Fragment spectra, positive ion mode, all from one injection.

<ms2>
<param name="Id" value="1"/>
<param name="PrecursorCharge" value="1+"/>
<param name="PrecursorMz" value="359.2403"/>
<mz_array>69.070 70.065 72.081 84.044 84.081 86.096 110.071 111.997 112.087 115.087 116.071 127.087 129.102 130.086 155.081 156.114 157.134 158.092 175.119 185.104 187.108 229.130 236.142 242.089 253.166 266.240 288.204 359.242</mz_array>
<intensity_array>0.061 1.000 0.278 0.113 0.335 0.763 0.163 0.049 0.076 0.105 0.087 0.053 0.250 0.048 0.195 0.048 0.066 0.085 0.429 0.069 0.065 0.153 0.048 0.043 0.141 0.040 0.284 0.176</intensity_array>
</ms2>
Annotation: [M+H]+ of C15H30N6O4; a weak lead is alanylisoleucylarginine, CCC(C)C(NC(=O)C(C)N)C(=O)NC(CCCN=C(N)N)C(=O)O or something close to it. Class: Polypeptides. This scan alone may not settle the call. Estimated probability 0.51. RT 78 s.
Assigned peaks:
- 359.242 precursor
- 253.166 C12H21N4O2+
- 229.130 C9H17N4O3+
- 187.108 C8H15N2O3+
- 185.104 C7H13N4O2+
- 175.119 C6H15N4O2+
- 158.092 C6H12N3O2+
- 157.134 C8H17N2O+
- 156.114 C7H14N3O+
- 155.081 C7H11N2O2+
- 130.086 C6H12NO2+
- 129.102 C6H13N2O+
- 127.087 C6H11N2O+
- 116.071 C5H10NO2+
- 115.087 C5H11N2O+
- 112.087 C5H10N3+
- 110.071 C5H8N3+
- 86.096 C5H12N+
- 84.081 C5H10N+
- 84.044 C4H6NO+
- 72.081 C4H10N+
- 70.065 C4H8N+
- 69.070 C5H9+

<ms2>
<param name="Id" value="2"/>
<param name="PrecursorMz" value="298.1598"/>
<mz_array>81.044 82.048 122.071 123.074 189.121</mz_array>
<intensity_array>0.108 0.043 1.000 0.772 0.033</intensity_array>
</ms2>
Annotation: By mass alone: 122.071 C6H8N3+, 81.044 C4H5N2+. No formula scored well. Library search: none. RT 80 s.

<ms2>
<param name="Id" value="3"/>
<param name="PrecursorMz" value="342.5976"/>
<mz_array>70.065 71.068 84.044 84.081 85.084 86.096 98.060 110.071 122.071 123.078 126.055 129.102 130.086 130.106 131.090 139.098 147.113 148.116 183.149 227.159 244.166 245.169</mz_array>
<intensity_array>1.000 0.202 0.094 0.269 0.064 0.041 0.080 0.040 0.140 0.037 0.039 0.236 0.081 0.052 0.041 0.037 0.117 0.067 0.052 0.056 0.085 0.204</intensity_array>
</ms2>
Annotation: By mass alone: 130.086 C6H12NO2+, 129.102 C6H13N2O+, 122.071 C6H8N3+, 84.081 C5H10N+, 84.044 C4H6NO+, 70.065 C4H8N+. No formula scored well. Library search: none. RT 81 s.

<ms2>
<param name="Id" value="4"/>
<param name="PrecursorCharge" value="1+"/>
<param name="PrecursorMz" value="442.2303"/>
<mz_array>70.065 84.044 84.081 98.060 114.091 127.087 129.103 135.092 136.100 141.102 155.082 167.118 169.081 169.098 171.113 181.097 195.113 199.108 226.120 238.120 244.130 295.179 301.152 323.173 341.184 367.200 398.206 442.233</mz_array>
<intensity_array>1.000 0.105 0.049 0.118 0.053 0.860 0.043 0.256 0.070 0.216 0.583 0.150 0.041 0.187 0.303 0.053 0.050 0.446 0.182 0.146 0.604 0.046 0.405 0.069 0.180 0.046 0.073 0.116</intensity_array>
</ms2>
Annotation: Ion C19H32N5O7+, likely [M+H]+ of C19H31N5O7; structure open. This scan alone may not settle the call. Estimated probability 0.91. RT 83 s.
Assigned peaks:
- 442.233 precursor
- 244.130 C10H18N3O4+
- 199.108 C9H15N2O3+
- 195.113 C10H15N2O2+
- 181.097 C9H13N2O2+
- 171.113 C8H15N2O2+
- 169.098 C8H13N2O2+
- 169.081 C4H13N2O5+
- 167.118 C9H15N2O+
- 155.082 C7H11N2O2+
- 141.102 C7H13N2O+
- 135.092 C8H11N2+
- 129.103 C6H13N2O+
- 127.087 C6H11N2O+
- 114.091 C6H12NO+
- 98.060 C5H8NO+
- 84.081 C5H10N+
- 84.044 C4H6NO+
- 70.065 C4H8N+

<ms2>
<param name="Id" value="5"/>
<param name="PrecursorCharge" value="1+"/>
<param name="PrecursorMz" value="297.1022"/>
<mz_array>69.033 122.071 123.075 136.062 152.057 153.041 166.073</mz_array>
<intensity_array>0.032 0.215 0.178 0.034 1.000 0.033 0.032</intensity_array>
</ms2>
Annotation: Ion formula probably C12H17N4O3S+. This scan alone may not settle the call. RT 84 s.

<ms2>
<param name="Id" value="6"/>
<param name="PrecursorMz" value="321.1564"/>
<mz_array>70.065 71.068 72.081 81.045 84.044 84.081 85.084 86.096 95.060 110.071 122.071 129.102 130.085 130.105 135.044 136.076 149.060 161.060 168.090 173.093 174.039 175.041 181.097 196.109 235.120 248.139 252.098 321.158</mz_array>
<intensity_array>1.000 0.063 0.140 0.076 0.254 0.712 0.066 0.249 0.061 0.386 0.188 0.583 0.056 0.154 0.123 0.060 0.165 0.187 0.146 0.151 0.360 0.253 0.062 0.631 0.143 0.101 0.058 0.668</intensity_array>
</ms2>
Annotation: Ion formula probably C15H21N4O4+. Another ion of the same compound would help confirm this. Estimated probability 0.50. RT 84 s.
Assigned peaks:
- 321.158 precursor
- 252.098 C11H14N3O4+ (loss of C4H7N)
- 248.139 C13H18N3O2+ (loss of C2H3NO2)
- 196.109 C9H14N3O2+
- 181.097 C9H13N2O2+
- 174.039 C4H6N4O4+•
- 173.093 C7H13N2O3+
- 168.090 C8H12N2O2+•
- 161.060 C10H9O2+
- 149.060 C9H9O2+
- 136.076 C8H10NO+
- 135.044 C8H7O2+
- 130.085 C6H12NO2+
- 129.102 C6H13N2O+
- 122.071 C6H8N3+
- 110.071 C5H8N3+
- 95.060 C5H7N2+
- 86.096 C5H12N+
- 84.081 C5H10N+
- 84.044 C4H6NO+
- 81.045 C4H5N2+
- 72.081 C4H10N+
- 70.065 C4H8N+

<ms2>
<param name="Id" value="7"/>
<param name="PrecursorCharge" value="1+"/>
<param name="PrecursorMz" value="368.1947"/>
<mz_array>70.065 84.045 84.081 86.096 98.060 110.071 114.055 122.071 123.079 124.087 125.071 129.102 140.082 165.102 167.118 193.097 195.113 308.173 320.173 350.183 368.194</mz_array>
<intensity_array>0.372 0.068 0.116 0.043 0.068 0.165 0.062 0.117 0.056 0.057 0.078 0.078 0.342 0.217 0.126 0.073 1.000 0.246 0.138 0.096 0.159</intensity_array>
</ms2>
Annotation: Ion formula probably C16H26N5O5+. Estimated probability 0.84. RT 85 s.
Assigned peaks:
- 368.194 precursor
- 350.183 C16H24N5O4+ (loss of H2O)
- 320.173 C15H22N5O3+ (loss of CH4O2)
- 195.113 C10H15N2O2+
- 193.097 C10H13N2O2+
- 167.118 C9H15N2O+
- 165.102 C9H13N2O+
- 140.082 C6H10N3O+
- 129.102 C6H13N2O+
- 125.071 C6H9N2O+
- 124.087 C6H10N3+
- 122.071 C6H8N3+
- 114.055 C5H8NO2+
- 110.071 C5H8N3+
- 98.060 C5H8NO+
- 86.096 C5H12N+
- 84.081 C5H10N+
- 84.045 C4H6NO+
- 70.065 C4H8N+

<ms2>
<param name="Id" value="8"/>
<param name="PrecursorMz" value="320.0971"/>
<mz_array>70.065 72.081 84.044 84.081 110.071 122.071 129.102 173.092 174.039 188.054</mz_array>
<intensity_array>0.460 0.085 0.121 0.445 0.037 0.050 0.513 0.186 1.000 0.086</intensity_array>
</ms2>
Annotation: Ion formula probably C11H15N5NaO5+. Another ion of the same compound would help confirm this. Estimated probability 0.63. RT 85 s.
Assigned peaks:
- 188.054 C6H7N5NaO+
- 174.039 C5H5N5NaO+
- 173.092 C7H13N2O3+
- 129.102 C6H13N2O+
- 122.071 C6H8N3+
- 84.081 C5H10N+
- 84.044 C4H6NO+
- 72.081 C4H10N+
- 70.065 C4H8N+

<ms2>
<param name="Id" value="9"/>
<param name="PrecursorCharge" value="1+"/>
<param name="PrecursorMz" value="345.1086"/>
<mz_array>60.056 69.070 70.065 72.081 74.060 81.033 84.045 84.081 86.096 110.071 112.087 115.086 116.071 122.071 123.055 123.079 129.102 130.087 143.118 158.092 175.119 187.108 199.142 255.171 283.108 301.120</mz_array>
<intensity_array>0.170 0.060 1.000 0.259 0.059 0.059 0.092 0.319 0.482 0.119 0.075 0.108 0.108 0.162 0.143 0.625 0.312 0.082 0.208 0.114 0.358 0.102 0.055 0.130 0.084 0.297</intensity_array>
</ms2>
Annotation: By mass alone: 158.092 C6H12N3O2+, 143.118 C7H15N2O+, 130.087 C6H12NO2+, 129.102 C6H13N2O+, 123.055 C6H7N2O+, 122.071 C6H8N3+, 116.071 C5H10NO2+, 115.086 C5H11N2O+, 110.071 C5H8N3+, 86.096 C5H12N+, 84.081 C5H10N+, 84.045 C4H6NO+, 81.033 C5H5O+, 74.060 C3H8NO+, 72.081 C4H10N+, 70.065 C4H8N+, 69.070 C5H9+. No formula scored well. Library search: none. RT 85 s.

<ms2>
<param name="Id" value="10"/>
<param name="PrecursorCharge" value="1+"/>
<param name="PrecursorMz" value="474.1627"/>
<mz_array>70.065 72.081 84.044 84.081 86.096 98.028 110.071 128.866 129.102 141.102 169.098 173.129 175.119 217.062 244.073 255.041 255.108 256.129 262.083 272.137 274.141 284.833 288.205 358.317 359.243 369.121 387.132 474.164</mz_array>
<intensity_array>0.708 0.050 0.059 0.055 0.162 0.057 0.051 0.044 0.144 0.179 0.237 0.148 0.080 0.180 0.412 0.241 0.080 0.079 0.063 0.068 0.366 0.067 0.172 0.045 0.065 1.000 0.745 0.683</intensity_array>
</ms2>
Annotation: By mass alone: 141.102 C7H13N2O+, 129.102 C6H13N2O+, 86.096 C5H12N+, 84.081 C5H10N+, 84.044 C4H6NO+, 70.065 C4H8N+. Candidate ion formulas, none certain: C21H24N5O8+ (90% of fragment height). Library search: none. RT 90 s.

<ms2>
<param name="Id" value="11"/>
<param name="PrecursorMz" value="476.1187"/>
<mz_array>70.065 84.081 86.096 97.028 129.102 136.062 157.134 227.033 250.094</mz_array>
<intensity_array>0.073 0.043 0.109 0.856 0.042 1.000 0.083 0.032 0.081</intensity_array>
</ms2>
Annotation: By mass alone: 157.134 C8H17N2O+, 136.062 C5H6N5+, 97.028 C5H5O2+, 86.096 C5H12N+, 70.065 C4H8N+. Candidate ion formulas, none certain: C16H23N5O10P+ (98% of fragment height). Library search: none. RT 94 s.

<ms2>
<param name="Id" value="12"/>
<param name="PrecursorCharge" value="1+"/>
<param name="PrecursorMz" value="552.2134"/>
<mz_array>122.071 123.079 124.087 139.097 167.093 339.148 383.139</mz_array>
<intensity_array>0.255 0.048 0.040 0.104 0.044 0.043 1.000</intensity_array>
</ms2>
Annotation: By mass alone: 139.097 C6H11N4+, 122.071 C6H8N3+. No formula scored well. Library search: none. RT 100 s.

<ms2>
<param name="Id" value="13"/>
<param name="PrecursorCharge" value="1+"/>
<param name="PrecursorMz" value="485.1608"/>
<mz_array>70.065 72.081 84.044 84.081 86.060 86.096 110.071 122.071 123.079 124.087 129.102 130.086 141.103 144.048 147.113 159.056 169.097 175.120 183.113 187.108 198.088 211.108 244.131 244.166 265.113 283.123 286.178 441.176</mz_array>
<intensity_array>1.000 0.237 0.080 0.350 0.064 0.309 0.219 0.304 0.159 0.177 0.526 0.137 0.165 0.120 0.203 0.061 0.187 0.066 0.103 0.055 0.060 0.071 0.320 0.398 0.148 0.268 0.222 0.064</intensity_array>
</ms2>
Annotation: By mass alone: 169.097 C8H13N2O2+, 147.113 C6H15N2O2+, 141.103 C7H13N2O+, 130.086 C6H12NO2+, 129.102 C6H13N2O+, 122.071 C6H8N3+, 110.071 C5H8N3+, 86.096 C5H12N+, 86.060 C4H8NO+, 84.081 C5H10N+, 84.044 C4H6NO+, 72.081 C4H10N+, 70.065 C4H8N+. Candidate ion formulas, none certain: C22H25N6O5S+ (100% of fragment height). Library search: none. RT 103 s.

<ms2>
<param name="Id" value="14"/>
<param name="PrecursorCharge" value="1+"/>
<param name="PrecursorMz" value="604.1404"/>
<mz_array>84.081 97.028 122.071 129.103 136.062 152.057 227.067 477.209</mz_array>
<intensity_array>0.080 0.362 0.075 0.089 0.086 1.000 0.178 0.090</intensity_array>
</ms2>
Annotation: By mass alone: 136.062 C5H6N5+, 129.103 C6H13N2O+, 122.071 C6H8N3+, 97.028 C5H5O2+, 84.081 C5H10N+. No formula scored well. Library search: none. RT 103 s.

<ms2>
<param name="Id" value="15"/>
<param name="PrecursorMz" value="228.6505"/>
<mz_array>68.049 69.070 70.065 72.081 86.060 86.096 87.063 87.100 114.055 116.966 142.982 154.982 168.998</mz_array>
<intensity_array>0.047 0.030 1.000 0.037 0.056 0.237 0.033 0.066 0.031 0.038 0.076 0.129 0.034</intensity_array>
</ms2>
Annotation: No formula scored well. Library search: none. RT 105 s.

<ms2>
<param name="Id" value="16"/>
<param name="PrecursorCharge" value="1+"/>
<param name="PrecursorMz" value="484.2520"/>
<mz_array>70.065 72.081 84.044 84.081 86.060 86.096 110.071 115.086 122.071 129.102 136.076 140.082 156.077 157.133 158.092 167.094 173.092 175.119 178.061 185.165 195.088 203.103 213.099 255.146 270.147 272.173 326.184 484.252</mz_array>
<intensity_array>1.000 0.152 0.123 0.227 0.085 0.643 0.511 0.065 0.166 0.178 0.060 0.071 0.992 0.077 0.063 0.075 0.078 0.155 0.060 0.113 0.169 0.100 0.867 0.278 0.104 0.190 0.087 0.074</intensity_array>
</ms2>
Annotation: By mass alone: 173.092 C7H13N2O3+, 158.092 C6H12N3O2+, 157.133 C8H17N2O+, 140.082 C6H10N3O+, 136.076 C8H10NO+, 122.071 C6H8N3+, 115.086 C5H11N2O+, 110.071 C5H8N3+, 86.096 C5H12N+, 86.060 C4H8NO+, 84.081 C5H10N+, 84.044 C4H6NO+, 72.081 C4H10N+, 70.065 C4H8N+. No formula scored well. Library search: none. RT 113 s.

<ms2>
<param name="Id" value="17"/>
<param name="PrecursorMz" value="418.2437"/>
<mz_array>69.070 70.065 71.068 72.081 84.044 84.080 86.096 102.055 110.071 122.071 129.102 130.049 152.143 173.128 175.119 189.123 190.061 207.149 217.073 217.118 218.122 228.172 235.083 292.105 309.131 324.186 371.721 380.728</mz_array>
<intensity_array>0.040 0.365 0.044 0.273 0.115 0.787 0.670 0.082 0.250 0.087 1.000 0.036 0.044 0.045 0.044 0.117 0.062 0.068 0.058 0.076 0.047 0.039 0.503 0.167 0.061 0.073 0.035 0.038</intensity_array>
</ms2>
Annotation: By mass alone: 122.071 C6H8N3+, 110.071 C5H8N3+, 102.055 C4H8NO2+, 86.096 C5H12N+, 84.080 C5H10N+, 84.044 C4H6NO+, 72.081 C4H10N+, 70.065 C4H8N+. No formula scored well. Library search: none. RT 116 s.

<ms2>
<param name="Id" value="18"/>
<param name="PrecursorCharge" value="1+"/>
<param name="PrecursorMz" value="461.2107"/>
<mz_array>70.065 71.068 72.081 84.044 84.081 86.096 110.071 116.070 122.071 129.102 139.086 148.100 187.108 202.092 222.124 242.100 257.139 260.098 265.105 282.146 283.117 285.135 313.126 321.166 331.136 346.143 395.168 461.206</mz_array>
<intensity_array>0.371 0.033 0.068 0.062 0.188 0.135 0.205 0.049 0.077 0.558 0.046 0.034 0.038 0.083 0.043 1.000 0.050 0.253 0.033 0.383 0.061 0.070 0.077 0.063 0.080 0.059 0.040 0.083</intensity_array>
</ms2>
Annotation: By mass alone: 122.071 C6H8N3+, 110.071 C5H8N3+, 86.096 C5H12N+, 84.081 C5H10N+, 84.044 C4H6NO+, 72.081 C4H10N+, 70.065 C4H8N+. Candidate ion formulas, none certain: C19H30N6NaO6+ (97% of fragment height). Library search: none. RT 117 s.

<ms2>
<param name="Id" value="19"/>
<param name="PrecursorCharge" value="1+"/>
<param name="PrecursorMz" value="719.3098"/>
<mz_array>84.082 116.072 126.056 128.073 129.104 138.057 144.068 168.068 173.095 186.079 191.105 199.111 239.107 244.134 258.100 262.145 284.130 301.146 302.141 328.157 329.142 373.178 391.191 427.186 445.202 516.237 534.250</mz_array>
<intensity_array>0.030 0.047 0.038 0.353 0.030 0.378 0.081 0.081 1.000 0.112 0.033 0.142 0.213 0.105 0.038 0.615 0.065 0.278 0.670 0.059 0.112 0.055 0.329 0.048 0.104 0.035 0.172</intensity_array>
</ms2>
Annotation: Ion C29H47N6O15+, likely [M+H]+ of C29H46N6O15; structure open. Class: Carboxylic acids and derivatives. Estimated probability 0.80. RT 120 s.
Candidates, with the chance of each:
- 0.06 CC(=O)NC1C(O)OC(CO)C(O)C1OC(C)C(=O)NC(C)C(=O)NC(CCC(=O)NC(CCCC(N)C(=O)O)C(=O)NC(C)C(=O)O)C(=O)O as [M+H-H2O]+
- 0.06 CC(=O)NC1C2OCC(O2)C(O)C1OC(C)C(=O)NC(C)C(=O)NC(CCC(=O)NC(CCCC(N)C(=O)O)C(=O)NC(C)C(=O)O)C(=O)O as [M+H]+ (in silico)
- 0.03 CC(=O)NC1C2OCC(O2)C(O)C1OC(C)C(=O)NC(C)C(=O)NC(CCC(=O)O)C(=O)NC(CCCC(N)C(=O)O)C(=O)NC(C)C(=O)O as [M+H]+
- 0.85 other
Assigned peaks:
- 534.250 C19H40N3O14+
- 329.142 C8H21N6O8+
- 302.141 C18H16N5+
- 262.145 C15H20NO3+
- 244.134 C15H18NO2+
- 239.107 C16H15O2+
- 199.111 C14H15O+
- 186.079 C11H10N2O+•
- 173.095 C10H11N3+•

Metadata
Organism: Escherichia coli
Mass spectrometer: Orbitrap ID-X
Preparation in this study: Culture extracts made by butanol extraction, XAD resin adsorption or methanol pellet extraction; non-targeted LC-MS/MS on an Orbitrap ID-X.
Method: Orbitrap ID-X LC-MS/MS
Extract: XAD resin
Study: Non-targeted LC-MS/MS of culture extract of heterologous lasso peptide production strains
